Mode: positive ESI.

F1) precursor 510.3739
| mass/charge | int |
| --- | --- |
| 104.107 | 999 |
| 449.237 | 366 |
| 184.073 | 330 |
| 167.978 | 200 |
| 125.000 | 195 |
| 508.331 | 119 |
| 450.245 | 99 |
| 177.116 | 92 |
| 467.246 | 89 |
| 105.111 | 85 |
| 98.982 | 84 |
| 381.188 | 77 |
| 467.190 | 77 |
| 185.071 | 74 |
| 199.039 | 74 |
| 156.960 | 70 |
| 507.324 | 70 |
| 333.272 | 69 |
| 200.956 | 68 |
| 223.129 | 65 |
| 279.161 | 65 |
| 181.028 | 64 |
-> Ion formula probably C26H57NO4PS+. Confidence 0.57. Observed at 6.9 min.
Possible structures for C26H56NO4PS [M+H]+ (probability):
CCCCCCCCCCCCCCCCSCC(CCP(=O)([O-])OCC[N+](C)(C)C)OC (21%)
something else (79%)
Annotated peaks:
184.073 C5H15NO4P+
125.000 C2H6O4P+
104.107 C5H14NO+
98.982 H4O4P+

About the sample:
Organism: Acropora yongei
Mass spectrometer: maXis
Extract: 70% methanol
Method: C18 UPLC, positive ESI, maXis Q-TOF
Material: coral tissue extract
Study: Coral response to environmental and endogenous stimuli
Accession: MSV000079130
